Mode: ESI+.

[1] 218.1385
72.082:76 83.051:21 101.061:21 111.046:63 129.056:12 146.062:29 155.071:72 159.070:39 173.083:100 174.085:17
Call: Best ion formula, uncertain: C10H20NO4+. This spectrum alone may not be enough to confirm it. Collision energy 35.

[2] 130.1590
57.046:1 69.071:2 71.050:1 72.045:3 73.066:2 74.098:2 85.066:2 86.098:4 87.006:2 87.045:1 88.076:7 88.113:45[C5H14N+ (loss of C3H6)] 89.061:4 89.073:2 89.117:2 111.093:3 112.076:5 130.159:100[C8H20N+ (precursor)]
Call: Best ion formula, uncertain: C8H20N+. This spectrum alone may not be enough to confirm it. (p = 0.84). Collision energy 35.

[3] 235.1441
60.082:5[C3H10N+] 72.082:100[C4H10N+] 73.085:5 101.060:2 134.060:2 148.039:13[C8H6NO2+ (loss of C5H13N)] 148.076:11[C9H10NO+ (loss of C4H9NO)] 150.055:3 158.060:2 173.081:3 176.071:90[C10H10NO2+ (loss of C3H9N)] 177.074:12 194.097:6 217.108:4 235.144:93[C13H19N2O2+ (precursor)]
Call: C13H19N2O2+; most likely C13H18N2O2 as [M+H]+. No structure assigned. (p = 0.85). Collision energy 35.

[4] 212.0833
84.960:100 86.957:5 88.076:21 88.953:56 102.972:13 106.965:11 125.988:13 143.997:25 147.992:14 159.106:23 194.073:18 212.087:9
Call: C11H15ClNO+; most likely C11H14ClNO as [M+H]+. No structure assigned. Much of the strong signal is not assigned to this ion. Collision energy 35.

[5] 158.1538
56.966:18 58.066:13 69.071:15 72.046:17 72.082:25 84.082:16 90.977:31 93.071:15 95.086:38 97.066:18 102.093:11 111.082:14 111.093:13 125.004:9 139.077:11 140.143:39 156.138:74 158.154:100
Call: C9H20NO+; most likely C9H19NO as [M+H]+. No structure assigned. Collision energy 35.

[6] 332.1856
72.081:100[C4H10N+] 98.985:34 176.991:3 310.197:3
Call: Best ion formula, uncertain: C19H26NO4+. (p = 0.90). Collision energy 35.

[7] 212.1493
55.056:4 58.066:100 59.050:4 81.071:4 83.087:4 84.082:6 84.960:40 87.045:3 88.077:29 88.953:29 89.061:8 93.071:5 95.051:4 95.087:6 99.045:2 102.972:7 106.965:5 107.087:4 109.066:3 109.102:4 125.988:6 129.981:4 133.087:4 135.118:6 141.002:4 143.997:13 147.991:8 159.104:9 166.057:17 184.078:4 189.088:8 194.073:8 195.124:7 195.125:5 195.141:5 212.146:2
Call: Best ion formula, uncertain: C8H22NO5+. Collision energy 35.

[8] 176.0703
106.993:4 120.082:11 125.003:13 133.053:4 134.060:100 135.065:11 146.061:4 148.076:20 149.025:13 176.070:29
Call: Mass differences fit CO to 148.076, C2H2O to 134.060. Ranked ion formulas (unconfirmed): C10H10NO2+ (score 0.69, explains 42%). If C10H10NO2+: fragments: 148.076 C9H10NO+, 134.060 C8H8NO+. Collision energy 35.

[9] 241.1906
67.055:22[C5H7+] 87.092:57[C4H11N2+] 93.071:7 95.086:100[C7H11+] 96.090:7 123.082:12 241.191:54[C13H25N2O2+ (precursor)]
Call: C13H25N2O2+; most likely C13H24N2O2 as [M+H]+. No structure assigned. (p = 0.78). Collision energy 35.
Candidates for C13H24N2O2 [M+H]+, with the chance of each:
  methyl 4-(piperazin-1-ylmethyl)cyclohexane-1-carboxylate, COC(=O)C1CCC(CN2CCNCC2)CC1: 12%
  other: 88%

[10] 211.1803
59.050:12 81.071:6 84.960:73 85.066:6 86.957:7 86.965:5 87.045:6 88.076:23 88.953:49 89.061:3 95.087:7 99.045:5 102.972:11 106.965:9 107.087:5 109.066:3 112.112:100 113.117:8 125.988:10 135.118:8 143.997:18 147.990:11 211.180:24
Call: C12H23N2O+; most likely C12H22N2O as [M+H]+. No structure assigned. Much of the strong signal is not assigned to this ion. Collision energy 35.

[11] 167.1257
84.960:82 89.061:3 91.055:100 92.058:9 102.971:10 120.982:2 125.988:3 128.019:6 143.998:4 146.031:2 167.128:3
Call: Ion formula C10H16NO+; adduct and structure open. The selected precursor is its M+1 isotope peak. (p = 0.92). Collision energy 35.

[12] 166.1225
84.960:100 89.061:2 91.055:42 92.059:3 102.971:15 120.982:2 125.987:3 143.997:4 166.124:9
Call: Ion formula C10H16NO+; adduct and structure open. Much of the strong signal is not assigned to this ion. Collision energy 35.

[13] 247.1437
74.098:4 84.961:9 86.097:100[C5H12N+] 115.040:4 176.071:65[C10H10NO2+ (loss of C4H9N)] 247.144:34[C14H19N2O2+ (precursor)]
Call: Best ion formula, uncertain: C14H19N2O2+. (p = 0.72). Collision energy 35.

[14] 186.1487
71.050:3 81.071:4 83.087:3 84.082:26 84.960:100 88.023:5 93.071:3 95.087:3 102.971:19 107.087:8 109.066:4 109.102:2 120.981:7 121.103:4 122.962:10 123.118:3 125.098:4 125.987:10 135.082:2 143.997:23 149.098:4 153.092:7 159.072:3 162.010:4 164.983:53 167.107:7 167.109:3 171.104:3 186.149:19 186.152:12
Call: Best ion formula, uncertain: C10H20NO2+. This spectrum alone may not be enough to confirm it. Much of the strong signal is not assigned to this ion. Collision energy 35.

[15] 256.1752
89.060:100[C4H9O2+ from *CCOCCO] 133.087:44[C6H13O3+ from *CCOCCOCCO] 239.149:62[C10H23O6+ (loss of NH3)] 239.153:31
Call: Likely pentaethylene glycol, OCCOCCOCCOCCOCCO (C10H22O6, [M+NH4]+). Likely class: Organooxygen compounds. (p = 0.89). Collision energy 35.
Candidates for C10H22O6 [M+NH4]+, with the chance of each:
  pentaethylene glycol, OCCOCCOCCOCCOCCO: 89%
  other: 11%
